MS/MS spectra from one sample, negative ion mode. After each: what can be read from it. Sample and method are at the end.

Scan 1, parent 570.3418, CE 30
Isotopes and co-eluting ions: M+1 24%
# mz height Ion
80.9652 1
124.0073 1
180.0661 8 C9H10NO3-
407.2809 1 C27H37NO2-•
408.2823 2 C31H36-•
464.2999 1 C26H42NO6- loss of C7H6O
479.1948 1
526.3534 3 C32H48NO5- loss of CO2
532.1437 3
534.1412 5
535.1450 1
570.3403 100 precursor
Likely Tyr-CA, CC(CCC(=O)NC(Cc1ccc(O)cc1)C(=O)O)C1CCC2C3C(O)CC4CC(O)CCC4(C)C3CC(O)C12C or a close isomer (C33H49NO7, [M-H]-). Class: Steroids and steroid derivatives. This scan alone may not settle the call. (p = 0.90). Retention time: 4.3 min.
Possible structures for C33H49NO7 [M-H]- (probability): Tyr-CA, CC(CCC(=O)NC(Cc1ccc(O)cc1)C(=O)O)C1CCC2C3C(O)CC4CC(O)CCC4(C)C3CC(O)C12C (0.15); Tyr-aMCA, CC(CCC(=O)NC(Cc1ccc(O)cc1)C(=O)O)C1CCC2C3C(O)C(O)C4CC(O)CCC4(C)C3CCC12C (in silico) (0.03); none of these (0.82)

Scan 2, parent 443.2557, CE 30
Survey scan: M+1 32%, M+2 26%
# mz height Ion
79.9572 5
80.9653 5
361.2017 17
363.2185 36
407.2144 6
407.2796 100 C24H39O5- loss of HCl
Tentatively cholic acid, CC(CCC(=O)O)C1CCC2C3C(O)CC4CC(O)CCC4(C)C3CC(O)C12C (C24H40O5, [M+Cl]-). (p = 0.61). Retention time: 4.3 min.
Possible structures for C24H40O5 [M+Cl]- (probability): cholic acid, CC(CCC(=O)O)C1CCC2C3C(O)CC4CC(O)CCC4(C)C3CC(O)C12C (0.61); 3alpha,11beta,12beta-Trihydroxy-5beta-cholan-24-oic Acid, CC(CCC(=O)O)C1CCC2C3CCC4CC(O)CCC4(C)C3C(O)C(O)C12C (0.07); Muricholic acid, CC(CCC(=O)O)C1CCC2C3C(O)C(O)C4CC(O)CCC4(C)C3CCC12C (0.07); 1,3,12-Trihydroxycholan-24-oic acid, CC(CCC(=O)O)C1CCC2C3CCC4CC(O)CC(O)C4(C)C3CC(O)C12C (0.05); CC(CCC(=O)O)C1CCC2C3C(O)CC4CC(O)CCC4(C)C3C(O)CC12C (0.04); none of these (0.16)

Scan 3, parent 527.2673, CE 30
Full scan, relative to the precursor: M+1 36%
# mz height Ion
61.9882 8
80.9650 2 HO3S-
96.9599 48 HO4S-
464.2991 2
481.3160 3
527.2663 100 precursor
Ion formula probably C27H43O8S-. Another ion of the same compound would help confirm this. (p = 0.73). Retention time: 4.3 min.

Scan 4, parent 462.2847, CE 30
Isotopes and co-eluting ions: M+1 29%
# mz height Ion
74.0246 100 C2H4NO2-
75.0278 6
80.9650 7
99.0449 9 C5H7O2-
277.1469 6
419.2437 22 C24H35O6- loss of C2H5N
Ion formula probably C26H40NO6-. (p = 0.51). Retention time: 4.3 min.

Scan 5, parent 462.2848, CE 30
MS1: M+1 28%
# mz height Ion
74.0246 100 C2H4NO2-
75.0279 8
76.0288 5
80.9651 7
99.0451 40 C5H7O2-
100.0485 5
277.1466 7
400.2901 5
419.2426 16 C24H35O6- loss of C2H5N
Likely formula C26H41NO6 ([M-H]-, ion C26H40NO6-). Class: Steroids and steroid derivatives. (p = 0.88). Retention time: 4.3 min.
Possible structures for C26H41NO6 [M-H]- (probability): 7-oxo-glycodeoxycholate, CC(CCC(=O)NCC(=O)O)C1CCC2C3C(=O)CC4CC(O)CCC4(C)C3CC(O)C12C (0.38); none of these (0.62)

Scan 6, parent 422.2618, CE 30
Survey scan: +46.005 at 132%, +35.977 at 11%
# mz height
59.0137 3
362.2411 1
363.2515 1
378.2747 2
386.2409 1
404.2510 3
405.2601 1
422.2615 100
Ion formula C24H37O6-; adduct and structure open. What was isolated is the M+1 isotope of that ion. Retention time: 4.3 min.

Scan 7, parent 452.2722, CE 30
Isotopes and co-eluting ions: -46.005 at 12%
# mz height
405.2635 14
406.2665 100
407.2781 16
Ion formula C25H39O7-; adduct and structure open. What was isolated is the M+1 isotope of that ion. Retention time: 4.3 min.

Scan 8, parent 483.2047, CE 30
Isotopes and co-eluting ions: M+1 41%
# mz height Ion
96.9599 100 HO4S-
437.2498 4
483.1991 50 precursor
Ion formula probably C24H35O8S-. (p = 0.67). Retention time: 4.3 min.

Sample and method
Sample origin: Mus musculus
Instrument: Thermo Orbitrap Exploris 120
Study design: Young mice were gavaged with sodium fluoride at low or high dose or with saline for 8 weeks to test how fluoride affects the intestinal barrier and gut microbiota. Ileal contents were profiled by untargeted metabolomics to link metabolite changes to barrier and cytoskeleton effects.
Material: ileal contents
Treatment: sodium fluoride (gavage)
Extract: 80% methanol-water
Dose: 12 mg/kg
Time: 8 weeks
Strain: C57BL/6J
Study: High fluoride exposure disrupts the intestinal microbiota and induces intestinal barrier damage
